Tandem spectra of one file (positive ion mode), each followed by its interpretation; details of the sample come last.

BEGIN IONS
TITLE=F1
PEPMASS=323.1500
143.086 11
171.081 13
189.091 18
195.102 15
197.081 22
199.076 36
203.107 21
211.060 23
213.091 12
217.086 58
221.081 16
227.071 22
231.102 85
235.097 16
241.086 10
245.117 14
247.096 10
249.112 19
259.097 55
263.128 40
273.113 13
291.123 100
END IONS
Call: [M+H]+ of C17H22O6; a weak lead is COC(=O)CCC(C)=CCC1=C(C)C(=O)C(OC)=C(OC)C1=O or something close to it. Elutes at 9.5 min.
Possible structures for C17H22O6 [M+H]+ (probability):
- COC(=O)CCC(C)=CCC1=C(C)C(=O)C(OC)=C(OC)C1=O (0.35)
- COC(=O)C1CCC(C2=C(C)C(=O)C(OC)=C(OC)C2=O)CC1 (0.03)
- none of these (0.62)
Assigned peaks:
- 143.086 C11H11+ loss of C6H12O6
- 171.081 C12H11O+ loss of C5H12O5
- 189.091 C12H13O2+ loss of C5H10O4
- 195.102 C11H15O3+ loss of C6H8O3
- 197.081 C10H13O4+ loss of C7H10O2
- 203.107 C13H15O2+ loss of C4H8O4
- 211.060 C10H11O5+ loss of C7H12O
- 213.091 C14H13O2+ loss of C3H10O4
- 217.086 C13H13O3+ loss of C4H10O3
- 221.081 C12H13O4+ loss of C5H10O2
- 227.071 C14H11O3+ loss of C3H12O3
- 231.102 C14H15O3+ loss of C3H8O3
- 235.097 C13H15O4+ loss of C4H8O2
- 241.086 C15H13O3+ loss of C2H10O3
- 245.117 C15H17O3+ loss of C2H6O3
- 247.096 C14H15O4+ loss of C3H8O2
- 249.112 C14H17O4+ loss of C3H6O2
- 259.097 C15H15O4+ loss of C2H8O2
- 263.128 C15H19O4+ loss of C2H4O2
- 273.113 C16H17O4+ loss of CH6O2
- 291.123 C16H19O5+ loss of CH4O

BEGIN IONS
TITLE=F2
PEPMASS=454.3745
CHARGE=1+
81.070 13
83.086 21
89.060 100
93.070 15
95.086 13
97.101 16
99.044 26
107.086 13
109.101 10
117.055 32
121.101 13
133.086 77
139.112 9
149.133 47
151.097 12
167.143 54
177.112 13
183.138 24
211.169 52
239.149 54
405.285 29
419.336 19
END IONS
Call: [M+NH4]+ of C23H48O7; a weak lead is CCCCCCCCCCCOCCOCCOCCOCCOCCOCCO or something close to it. Elutes at 9.5 min.
Assigned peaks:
- 81.070 C6H9+
- 83.086 C6H11+
- 89.060 C4H9O2+
- 93.070 C7H9+
- 95.086 C7H11+
- 97.101 C7H13+
- 99.044 C5H7O2+
- 107.086 C8H11+
- 109.101 C8H13+
- 117.055 C5H9O3+
- 121.101 C9H13+
- 133.086 C6H13O3+
- 139.112 C9H15O+
- 149.133 C11H17+
- 151.097 C6H15O4+
- 167.143 C11H19O+
- 177.112 C8H17O4+
- 183.138 C11H19O2+
- 211.169 C13H23O2+
- 239.149 C10H23O6+
- 419.336 C23H47O6+ loss of H2O + NH3

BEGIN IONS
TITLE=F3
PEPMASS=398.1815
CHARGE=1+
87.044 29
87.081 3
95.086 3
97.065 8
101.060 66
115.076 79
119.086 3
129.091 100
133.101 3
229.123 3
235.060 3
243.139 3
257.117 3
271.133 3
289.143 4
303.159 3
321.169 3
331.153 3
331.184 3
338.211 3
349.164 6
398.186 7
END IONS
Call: Best ion formula, uncertain: C19H28NO8+. The call may need more than this one scan. Elutes at 9.5 min.
Assigned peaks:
- 87.044 C4H7O2+
- 97.065 C6H9O+
- 101.060 C5H9O2+
- 115.076 C6H11O2+
- 129.091 C7H13O2+
- 289.143 C17H21O4+ loss of C2H7NO4
- 398.186 C19H28NO8+ precursor

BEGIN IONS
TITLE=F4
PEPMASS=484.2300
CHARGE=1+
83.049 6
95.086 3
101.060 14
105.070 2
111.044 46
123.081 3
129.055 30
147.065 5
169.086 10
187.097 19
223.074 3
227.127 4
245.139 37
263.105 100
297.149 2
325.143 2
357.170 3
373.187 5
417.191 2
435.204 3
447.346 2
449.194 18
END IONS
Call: Mass differences fit H2O + NH3 to 449.194. By mass alone: 169.086 C9H13O3+, 147.065 C6H11O4+, 129.055 C6H9O3+, 111.044 C6H7O2+, 101.060 C5H9O2+, 83.049 C5H7O+. Elutes at 9.5 min.

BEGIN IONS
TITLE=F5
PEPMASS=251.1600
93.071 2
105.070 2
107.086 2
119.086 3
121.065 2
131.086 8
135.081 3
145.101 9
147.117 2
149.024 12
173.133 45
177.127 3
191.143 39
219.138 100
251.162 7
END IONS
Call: Unknown. Elutes at 9.6 min.

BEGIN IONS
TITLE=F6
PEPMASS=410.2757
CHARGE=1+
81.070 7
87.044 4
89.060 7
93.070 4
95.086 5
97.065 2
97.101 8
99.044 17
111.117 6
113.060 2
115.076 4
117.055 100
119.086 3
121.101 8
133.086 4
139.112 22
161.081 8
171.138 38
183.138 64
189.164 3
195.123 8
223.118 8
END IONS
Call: Ion C19H40NO8+, likely [M+NH4]+ of C19H36O8; structure open. Elutes at 9.6 min.
Assigned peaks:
- 81.070 C6H9+
- 89.060 C4H9O2+
- 93.070 C7H9+
- 95.086 C7H11+
- 97.101 C7H13+
- 99.044 C5H7O2+
- 111.117 C8H15+
- 115.076 C6H11O2+
- 117.055 C5H9O3+
- 121.101 C9H13+
- 133.086 C6H13O3+
- 139.112 C9H15O+
- 161.081 C7H13O4+
- 171.138 C10H19O2+
- 183.138 C11H19O2+
- 195.123 C8H19O5+
- 223.118 C9H19O6+ loss of C10H21NO2

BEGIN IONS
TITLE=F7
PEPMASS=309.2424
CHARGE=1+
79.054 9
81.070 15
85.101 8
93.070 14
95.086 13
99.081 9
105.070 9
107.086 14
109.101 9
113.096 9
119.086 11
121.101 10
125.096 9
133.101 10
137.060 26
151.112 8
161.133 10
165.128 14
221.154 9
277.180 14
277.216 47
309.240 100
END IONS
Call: Mass differences fit CH4O to 277.216. Formula candidates: C19H33O3+ 0.69. If C19H33O3+: assigned ions: 277.216 C18H29O2+, 221.154 C14H21O2+, 165.128 C11H17O+, 161.133 C12H17+, 151.112 C10H15O+, 137.060 C8H9O2+, 133.101 C10H13+, 125.096 C8H13O+, 121.101 C9H13+, 119.086 C9H11+, 113.096 C7H13O+, 109.101 C8H13+, 107.086 C8H11+, 105.070 C8H9+, 99.081 C6H11O+, 95.086 C7H11+, 93.070 C7H9+, 85.101 C6H13+, 81.070 C6H9+, 79.054 C6H7+. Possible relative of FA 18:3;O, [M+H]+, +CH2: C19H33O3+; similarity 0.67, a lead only. Elutes at 9.6 min.

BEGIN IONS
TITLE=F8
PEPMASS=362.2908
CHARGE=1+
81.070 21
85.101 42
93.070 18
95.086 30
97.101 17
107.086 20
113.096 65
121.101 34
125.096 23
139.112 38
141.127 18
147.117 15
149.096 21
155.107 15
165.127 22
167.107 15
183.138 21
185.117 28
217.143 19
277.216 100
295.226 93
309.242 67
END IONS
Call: A weak lead: FA 18:1;O3 methyl ester, C19H36O5, [M+NH4]+. Elutes at 9.6 min.
Assigned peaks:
- 81.070 C6H9+
- 85.101 C6H13+
- 93.070 C7H9+
- 95.086 C7H11+
- 97.101 C7H13+
- 107.086 C8H11+
- 113.096 C7H13O+
- 121.101 C9H13+
- 125.096 C8H13O+
- 139.112 C9H15O+
- 141.127 C9H17O+
- 147.117 C11H15+
- 149.096 C10H13O+
- 155.107 C9H15O2+
- 165.127 C11H17O+ loss of C8H23NO4
- 167.107 C10H15O2+ loss of C9H25NO3
- 183.138 C11H19O2+ loss of C8H21NO3
- 185.117 C10H17O3+ loss of C9H23NO2
- 217.143 C11H21O4+ loss of C8H19NO
- 277.216 C18H29O2+ loss of CH11NO3
- 295.226 C18H31O3+ loss of CH9NO2
- 309.242 C19H33O3+ loss of 2 H2O + NH3

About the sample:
Source given for the study: environmental samples
MS platform: Q Exactive
Run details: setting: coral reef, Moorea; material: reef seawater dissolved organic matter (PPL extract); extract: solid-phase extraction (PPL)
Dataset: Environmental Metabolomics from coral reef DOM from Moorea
